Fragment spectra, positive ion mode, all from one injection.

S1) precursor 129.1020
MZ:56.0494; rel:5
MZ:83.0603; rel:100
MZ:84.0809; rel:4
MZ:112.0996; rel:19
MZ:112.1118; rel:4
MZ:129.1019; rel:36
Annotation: Assigned ions: 83.0603 C4H7N2+, 56.0494 C3H6N+. C6H13N2O+; most likely C6H12N2O as [M+H]+. No structure assigned. The spectrum may be mixed. RT = 9.1 min CE 50.

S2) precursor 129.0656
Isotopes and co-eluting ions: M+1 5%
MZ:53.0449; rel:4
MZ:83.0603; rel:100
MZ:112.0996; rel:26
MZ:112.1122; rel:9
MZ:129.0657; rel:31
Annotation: C5H9N2O2+; most likely C5H8N2O2 as [M+H]+. No structure assigned. Likely class: Carboxylic acids and derivatives. RT = 9.1 min CE 50.

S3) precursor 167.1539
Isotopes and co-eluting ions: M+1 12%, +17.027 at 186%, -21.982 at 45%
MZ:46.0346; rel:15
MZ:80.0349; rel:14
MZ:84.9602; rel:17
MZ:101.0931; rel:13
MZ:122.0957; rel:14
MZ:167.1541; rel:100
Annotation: Ion formula probably C10H19N2+. This scan alone may not settle the call. RT = 9.2 min CE 50.

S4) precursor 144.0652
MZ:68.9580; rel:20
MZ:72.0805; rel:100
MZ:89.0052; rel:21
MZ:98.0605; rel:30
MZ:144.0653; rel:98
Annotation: C6H10NO3+; most likely C6H9NO3 as [M+H]+. No structure assigned. The spectrum may be mixed. RT = 9.2 min CE 50.
Structure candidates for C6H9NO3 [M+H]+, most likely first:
  Trimethadione, CN1C(=O)OC(C)(C)C1=O, p=0.38
  other, p=0.62

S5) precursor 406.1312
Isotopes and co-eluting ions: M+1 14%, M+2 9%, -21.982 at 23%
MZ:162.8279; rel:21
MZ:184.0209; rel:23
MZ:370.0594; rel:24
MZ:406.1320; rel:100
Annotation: The ion is C14H25NNaO11+. Another ion of the same compound would help confirm this. RT = 9.2 min CE 50.

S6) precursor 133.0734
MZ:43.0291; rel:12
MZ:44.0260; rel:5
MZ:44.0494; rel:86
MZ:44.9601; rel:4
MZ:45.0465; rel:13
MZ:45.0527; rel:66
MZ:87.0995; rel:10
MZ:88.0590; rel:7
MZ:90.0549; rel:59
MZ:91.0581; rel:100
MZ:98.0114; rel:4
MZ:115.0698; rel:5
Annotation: By mass alone: 90.0549 C3H8NO2+, 44.0494 C2H6N+. The spectrum may be mixed. RT = 9.1 min CE 50.

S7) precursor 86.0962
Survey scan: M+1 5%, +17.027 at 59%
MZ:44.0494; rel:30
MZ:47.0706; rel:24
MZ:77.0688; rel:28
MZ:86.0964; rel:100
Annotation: The ion is C5H12N+. RT = 9.2 min CE 50.

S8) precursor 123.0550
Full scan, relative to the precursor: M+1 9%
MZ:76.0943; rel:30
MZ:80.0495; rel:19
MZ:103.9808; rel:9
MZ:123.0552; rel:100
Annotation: Ion formula probably C6H7N2O+. RT = 9.1 min CE 50.

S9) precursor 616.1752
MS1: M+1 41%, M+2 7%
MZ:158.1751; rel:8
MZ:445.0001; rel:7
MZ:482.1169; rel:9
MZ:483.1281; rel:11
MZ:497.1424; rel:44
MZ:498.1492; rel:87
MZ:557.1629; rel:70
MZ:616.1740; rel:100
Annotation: Candidate ion formulas, none certain: C24H36NNaO14P+ 0.22. RT = 9.1 min CE 50.

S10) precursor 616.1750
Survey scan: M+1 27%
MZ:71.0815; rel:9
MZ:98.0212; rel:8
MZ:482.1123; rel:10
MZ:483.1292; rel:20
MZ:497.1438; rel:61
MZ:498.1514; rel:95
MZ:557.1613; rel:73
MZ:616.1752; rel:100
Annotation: Candidate ion formulas, none certain: C35H29F3NO4S+ 0.17. RT = 9.2 min CE 50.

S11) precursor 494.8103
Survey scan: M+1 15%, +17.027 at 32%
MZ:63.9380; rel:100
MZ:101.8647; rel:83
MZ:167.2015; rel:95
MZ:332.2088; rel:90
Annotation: Reads as inorganic or metal-containing ion. This scan alone may not settle the call. RT = 9.2 min CE 50.

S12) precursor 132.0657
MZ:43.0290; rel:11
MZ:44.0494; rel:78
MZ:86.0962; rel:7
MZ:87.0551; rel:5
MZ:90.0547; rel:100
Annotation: [M+H]+ of C5H9NO3; best candidate, uncertain: N-acetylalanine, CC(=O)NC(C)C(=O)O. Likely class: Carboxylic acids and derivatives. This scan alone may not settle the call. The spectrum may be mixed. RT = 9.1 min CE 50.
Structure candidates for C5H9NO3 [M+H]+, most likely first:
  N-acetylalanine, CC(=O)NC(C)C(=O)O, p=0.53
  other, p=0.47

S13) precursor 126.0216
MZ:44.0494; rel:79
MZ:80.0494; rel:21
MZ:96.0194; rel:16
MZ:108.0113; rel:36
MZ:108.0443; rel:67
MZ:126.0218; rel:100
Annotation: [M+H]+ of C2H7NO3S, probably Taurine, NCCS(=O)(=O)O. Likely class: Organic sulfonic acids and derivatives. This scan alone may not settle the call. RT = 9.2 min CE 50.
Structure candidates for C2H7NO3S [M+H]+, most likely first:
  Taurine, NCCS(=O)(=O)O, p=0.83
  other, p=0.17

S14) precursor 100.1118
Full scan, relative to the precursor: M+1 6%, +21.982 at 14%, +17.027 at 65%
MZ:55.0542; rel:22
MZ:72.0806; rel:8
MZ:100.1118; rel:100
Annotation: Fragment formulas: 72.0806 C4H10N+, 55.0542 C4H7+. C6H14N+; most likely C6H13N as [M+H]+. No structure assigned. RT = 9.2 min CE 50.

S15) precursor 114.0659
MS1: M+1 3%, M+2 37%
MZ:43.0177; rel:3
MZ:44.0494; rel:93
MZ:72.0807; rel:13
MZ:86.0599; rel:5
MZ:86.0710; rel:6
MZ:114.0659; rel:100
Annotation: Main product ions: 86.0710 C3H8N3+, 44.0494 C2H6N+. [M+H]+ of C4H7N3O, probably Creatinine, CN1CC(=O)NC1=N. Likely class: Carboxylic acids and derivatives. RT = 9.2 min CE 50.
Structure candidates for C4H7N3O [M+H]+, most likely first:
  Creatinine, CN1CC(=O)NC1=N, p=0.87
  other, p=0.13

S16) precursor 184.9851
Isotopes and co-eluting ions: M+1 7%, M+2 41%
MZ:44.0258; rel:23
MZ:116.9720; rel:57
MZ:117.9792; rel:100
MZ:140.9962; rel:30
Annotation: Reads as inorganic or metal-containing ion. RT = 9.1 min CE 50.

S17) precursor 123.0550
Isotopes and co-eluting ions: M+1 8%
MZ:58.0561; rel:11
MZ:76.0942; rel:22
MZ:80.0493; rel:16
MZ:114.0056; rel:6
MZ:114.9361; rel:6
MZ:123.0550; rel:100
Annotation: Ion formula probably C6H7N2O+. RT = 9.2 min CE 50.

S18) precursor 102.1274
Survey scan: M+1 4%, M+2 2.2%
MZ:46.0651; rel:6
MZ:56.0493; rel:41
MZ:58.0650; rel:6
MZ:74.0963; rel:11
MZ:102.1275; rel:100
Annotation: C6H16N+; most likely C6H15N as [M+H]+. No structure assigned. RT = 9.1 min CE 50.

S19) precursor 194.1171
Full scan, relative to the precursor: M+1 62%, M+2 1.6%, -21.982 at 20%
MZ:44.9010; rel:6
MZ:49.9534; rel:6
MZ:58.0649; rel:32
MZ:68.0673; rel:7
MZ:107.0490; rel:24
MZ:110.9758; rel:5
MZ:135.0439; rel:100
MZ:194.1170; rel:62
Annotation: Neutral losses: C3H9N to 135.0439. By mass alone: 107.0490 C7H7O+, 58.0649 C3H8N+. RT = 9.2 min CE 50.

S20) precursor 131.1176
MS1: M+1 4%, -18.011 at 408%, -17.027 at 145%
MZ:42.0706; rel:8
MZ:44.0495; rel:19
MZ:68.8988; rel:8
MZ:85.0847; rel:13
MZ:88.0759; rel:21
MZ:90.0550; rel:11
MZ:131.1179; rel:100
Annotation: C6H15N2O+; most likely C6H14N2O as [M+H]+. No structure assigned. This scan alone may not settle the call. RT = 9.1 min CE 50.

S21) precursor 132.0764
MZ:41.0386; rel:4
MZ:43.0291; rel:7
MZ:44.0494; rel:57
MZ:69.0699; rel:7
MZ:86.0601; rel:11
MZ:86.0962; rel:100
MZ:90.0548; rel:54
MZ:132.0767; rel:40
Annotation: The ion is C4H10N3O2+. Likely class: Carboxylic acids and derivatives. This scan alone may not settle the call. The spectrum may be mixed. RT = 9.2 min CE 50.

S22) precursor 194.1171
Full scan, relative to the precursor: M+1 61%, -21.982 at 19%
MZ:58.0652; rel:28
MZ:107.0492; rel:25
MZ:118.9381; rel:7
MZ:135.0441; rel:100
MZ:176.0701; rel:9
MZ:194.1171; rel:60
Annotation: Neutral losses: C3H9N to 135.0441. By mass alone: 107.0492 C7H7O+, 58.0652 C3H8N+. RT = 9.1 min CE 50.

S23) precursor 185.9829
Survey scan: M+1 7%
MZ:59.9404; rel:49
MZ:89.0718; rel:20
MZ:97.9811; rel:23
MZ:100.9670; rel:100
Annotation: Reads as inorganic or metal-containing ion. RT = 9.1 min CE 50.

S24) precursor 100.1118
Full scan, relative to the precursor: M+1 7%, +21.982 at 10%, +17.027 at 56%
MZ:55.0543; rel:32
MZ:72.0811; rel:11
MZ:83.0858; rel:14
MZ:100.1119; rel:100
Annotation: Peaks explained: 83.0858 C6H11+, 72.0811 C4H10N+, 55.0543 C4H7+. C6H14N+; most likely C6H13N as [M+H]+. No structure assigned. Likely class: Organonitrogen compounds. RT = 9.1 min CE 50.
Structure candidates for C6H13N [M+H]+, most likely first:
  Cyclohexylamine, NC1CCCCC1, p=0.12
  2,2,3,3-tetramethylaziridine, CC1(C)NC1(C)C, p=0.04
  other, p=0.84

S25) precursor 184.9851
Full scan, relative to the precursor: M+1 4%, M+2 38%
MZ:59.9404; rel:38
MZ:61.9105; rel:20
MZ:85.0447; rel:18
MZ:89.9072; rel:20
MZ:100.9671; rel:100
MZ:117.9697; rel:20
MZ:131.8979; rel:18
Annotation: Reads as inorganic or metal-containing ion. RT = 9.2 min CE 50.

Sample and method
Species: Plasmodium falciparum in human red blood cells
Instrument: Thermo Orbitrap Exploris 240
Health: infected
Strain: PfD7-GFP
Time: 8 h
Material: red blood cells
Treatment: vehicle (DMSO)
Run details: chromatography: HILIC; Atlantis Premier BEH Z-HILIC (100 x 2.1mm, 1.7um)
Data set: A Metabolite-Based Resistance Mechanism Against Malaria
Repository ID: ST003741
